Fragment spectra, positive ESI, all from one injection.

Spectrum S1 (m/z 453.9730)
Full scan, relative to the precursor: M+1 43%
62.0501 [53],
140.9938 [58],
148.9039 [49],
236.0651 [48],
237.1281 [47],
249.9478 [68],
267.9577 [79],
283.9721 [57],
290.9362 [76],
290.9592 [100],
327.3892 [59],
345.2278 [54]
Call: Likely inorganic or metal-containing ion. A better scan would help confirm this. tR 829 s. Energy setting: 35.

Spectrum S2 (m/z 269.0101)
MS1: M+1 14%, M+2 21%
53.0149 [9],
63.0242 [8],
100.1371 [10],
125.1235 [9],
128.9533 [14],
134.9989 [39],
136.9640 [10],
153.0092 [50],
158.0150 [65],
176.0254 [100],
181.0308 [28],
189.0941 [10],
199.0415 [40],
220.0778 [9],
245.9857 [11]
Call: Likely metal adduct ion. tR 816 s. Energy setting: 35.

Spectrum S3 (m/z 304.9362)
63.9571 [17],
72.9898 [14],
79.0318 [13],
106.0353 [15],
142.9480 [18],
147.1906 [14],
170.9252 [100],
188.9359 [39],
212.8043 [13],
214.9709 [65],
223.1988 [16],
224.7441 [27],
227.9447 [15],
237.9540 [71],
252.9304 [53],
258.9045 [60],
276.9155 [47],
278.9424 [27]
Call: Likely inorganic or metal-containing ion. tR 820 s. Energy setting: 35.

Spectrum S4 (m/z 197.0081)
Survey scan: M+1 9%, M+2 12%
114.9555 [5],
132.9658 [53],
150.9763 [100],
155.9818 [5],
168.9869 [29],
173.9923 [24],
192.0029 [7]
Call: Likely inorganic or metal-containing ion. tR 833 s. Energy setting: 35.

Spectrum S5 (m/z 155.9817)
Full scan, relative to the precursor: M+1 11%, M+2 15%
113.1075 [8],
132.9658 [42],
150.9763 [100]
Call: Likely inorganic or metal-containing ion. tR 814 s. Energy setting: 35.

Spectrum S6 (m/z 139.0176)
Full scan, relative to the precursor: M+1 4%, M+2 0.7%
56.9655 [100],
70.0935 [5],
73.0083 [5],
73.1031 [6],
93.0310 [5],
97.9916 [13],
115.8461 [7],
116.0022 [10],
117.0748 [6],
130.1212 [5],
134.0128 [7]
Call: Likely inorganic or metal-containing ion. A better scan would help confirm this. tR 831 s. Energy setting: 35.

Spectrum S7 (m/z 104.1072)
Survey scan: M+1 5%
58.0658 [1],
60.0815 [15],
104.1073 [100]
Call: Tentatively Choline, C[N+](C)(C)CCO (C5H14NO, [M]+). tR 821 s. Energy setting: 35.
Structure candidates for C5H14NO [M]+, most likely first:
- 56% Choline, C[N+](C)(C)CCO
- 44% something else
Peak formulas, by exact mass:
- 104.1073: precursor
- 60.0815: C3H10N+ (C2H4O lost)
- 58.0658: C3H8N+ (C2H6O lost)

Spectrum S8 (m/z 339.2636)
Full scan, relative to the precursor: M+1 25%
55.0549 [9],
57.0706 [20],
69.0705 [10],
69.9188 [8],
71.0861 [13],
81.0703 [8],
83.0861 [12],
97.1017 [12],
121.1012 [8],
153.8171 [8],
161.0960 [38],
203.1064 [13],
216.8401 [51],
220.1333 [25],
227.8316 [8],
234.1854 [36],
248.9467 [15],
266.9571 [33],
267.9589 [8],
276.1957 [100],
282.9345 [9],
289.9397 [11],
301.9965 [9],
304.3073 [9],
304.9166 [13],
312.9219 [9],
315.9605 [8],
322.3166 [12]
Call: Best ion formula, uncertain: C19H35N2O3+. tR 826 s. Energy setting: 35.
Peak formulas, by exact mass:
- 276.1957: C17H26NO2+ (C2H9NO lost)
- 234.1854: C15H24NO+
- 161.0960: C11H13O+
- 121.1012: C9H13+
- 97.1017: C7H13+
- 83.0861: C6H11+
- 81.0703: C6H9+
- 71.0861: C5H11+
- 69.0705: C5H9+
- 57.0706: C4H9+
- 55.0549: C4H7+

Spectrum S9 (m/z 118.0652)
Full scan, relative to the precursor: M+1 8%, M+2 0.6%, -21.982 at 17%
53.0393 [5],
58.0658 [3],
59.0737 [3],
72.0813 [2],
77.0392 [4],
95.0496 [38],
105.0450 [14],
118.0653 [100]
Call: Best ion formula, uncertain: C8H8N+. tR 836 s. Energy setting: 35.

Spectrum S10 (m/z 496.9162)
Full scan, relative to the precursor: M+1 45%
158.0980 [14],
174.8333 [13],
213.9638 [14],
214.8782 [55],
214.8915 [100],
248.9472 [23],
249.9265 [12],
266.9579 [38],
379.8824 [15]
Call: Likely inorganic or metal-containing ion. A better scan would help confirm this. tR 823 s. Energy setting: 35.

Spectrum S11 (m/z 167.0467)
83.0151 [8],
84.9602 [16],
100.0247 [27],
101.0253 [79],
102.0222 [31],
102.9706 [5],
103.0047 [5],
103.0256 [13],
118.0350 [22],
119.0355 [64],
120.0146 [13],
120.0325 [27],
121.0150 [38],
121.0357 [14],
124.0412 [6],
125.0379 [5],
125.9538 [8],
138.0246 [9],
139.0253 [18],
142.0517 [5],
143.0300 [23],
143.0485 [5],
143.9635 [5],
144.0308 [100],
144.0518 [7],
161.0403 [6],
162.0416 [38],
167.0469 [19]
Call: Best ion formula, uncertain: C5H12O4P+. This ion alone may not settle the call. Much of the strong signal is not assigned to this ion. The spectrum may be mixed. tR 834 s. Energy setting: 35.

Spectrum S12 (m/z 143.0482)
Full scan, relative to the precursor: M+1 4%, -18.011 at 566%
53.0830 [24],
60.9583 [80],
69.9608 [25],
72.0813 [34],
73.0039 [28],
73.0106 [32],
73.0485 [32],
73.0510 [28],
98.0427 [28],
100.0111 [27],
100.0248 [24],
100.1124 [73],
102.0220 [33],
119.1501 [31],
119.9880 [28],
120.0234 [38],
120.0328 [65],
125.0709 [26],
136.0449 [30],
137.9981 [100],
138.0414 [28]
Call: No formula scored well. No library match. tR 828 s. Energy setting: 35.

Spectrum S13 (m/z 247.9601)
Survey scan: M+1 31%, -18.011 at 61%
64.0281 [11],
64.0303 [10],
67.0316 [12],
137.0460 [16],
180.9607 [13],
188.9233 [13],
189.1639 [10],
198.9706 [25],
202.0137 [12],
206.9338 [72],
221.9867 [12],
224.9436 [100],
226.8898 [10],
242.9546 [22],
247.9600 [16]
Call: Likely inorganic or metal-containing ion. tR 837 s. Energy setting: 35.

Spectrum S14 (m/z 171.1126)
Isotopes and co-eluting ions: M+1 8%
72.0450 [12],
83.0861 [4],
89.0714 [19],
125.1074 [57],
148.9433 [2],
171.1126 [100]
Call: C8H15N2O2+; most likely C8H14N2O2 as [M+H]+. No structure assigned. Class: Carboxylic acids and derivatives. tR 837 s. Energy setting: 35.
Peak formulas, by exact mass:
- 171.1126: precursor
- 125.1074: C7H13N2+ (CH2O2 lost)
- 89.0714: C3H9N2O+ (C5H6O lost)
- 83.0861: C6H11+ (C2H4N2O2 lost)
- 72.0450: C3H6NO+ (C5H9NO lost)

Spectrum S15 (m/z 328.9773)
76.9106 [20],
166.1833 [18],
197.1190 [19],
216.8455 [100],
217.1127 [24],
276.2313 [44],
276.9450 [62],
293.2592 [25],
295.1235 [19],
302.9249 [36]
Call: Likely inorganic or metal-containing ion. A better scan would help confirm this. tR 815 s. Energy setting: 35.

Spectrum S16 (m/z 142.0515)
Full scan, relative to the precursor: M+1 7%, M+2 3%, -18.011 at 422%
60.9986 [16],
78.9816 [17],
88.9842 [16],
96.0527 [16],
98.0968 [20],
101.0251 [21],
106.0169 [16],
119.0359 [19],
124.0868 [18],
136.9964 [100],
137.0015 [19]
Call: No formula scored well. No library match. tR 831 s. Energy setting: 35.

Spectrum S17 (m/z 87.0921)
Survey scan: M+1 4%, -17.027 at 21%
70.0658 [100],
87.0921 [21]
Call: C4H11N2+; most likely C4H10N2 as [M+H]+. No structure assigned. tR 832 s. Energy setting: 35.
Structure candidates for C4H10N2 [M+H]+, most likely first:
- 11% 2-methylprop-1-ene-1,1-diamine, CC(C)=C(N)N
- 4% 1-imino-2-methylpropan-2-amine, CC(C)(N)C=N
- 4% but-3-ene-1,1-diamine, C=CCC(N)N
- 4% 2-(methylideneamino)propan-2-amine, C=NC(C)(C)N
- 3% pyrrolidin-3-amine, NC1CCNC1
- 74% something else
Peak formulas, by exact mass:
- 87.0921: precursor
- 70.0658: C4H8N+ (NH3 lost)

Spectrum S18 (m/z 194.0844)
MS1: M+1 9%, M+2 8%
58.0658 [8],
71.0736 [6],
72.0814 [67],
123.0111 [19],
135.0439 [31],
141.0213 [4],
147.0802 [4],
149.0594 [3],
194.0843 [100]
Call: Best ion formula, uncertain: C7H16NO3S+. tR 817 s. Energy setting: 35.
Peak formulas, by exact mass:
- 194.0843: precursor
- 123.0111: C3H7O3S+ (C4H9N lost)
- 72.0814: C4H10N+
- 58.0658: C3H8N+

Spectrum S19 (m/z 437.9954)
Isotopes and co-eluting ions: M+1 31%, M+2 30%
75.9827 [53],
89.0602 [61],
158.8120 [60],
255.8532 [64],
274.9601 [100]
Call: Likely inorganic or metal-containing ion. tR 810 s. Energy setting: 35.

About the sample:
Mass spectrometer: Q Exactive
Time: 96 hours
Material: marine particulate matter on filter
Dose: 90 nM
Latitude and longitude as deposited: 48.15 N, 123.01 W
Setting: Puget Sound seawater, 8 m depth, summer
Method: HILIC positive mode DDA
Treatment: 13C7,15N-labelled homarine
Dataset: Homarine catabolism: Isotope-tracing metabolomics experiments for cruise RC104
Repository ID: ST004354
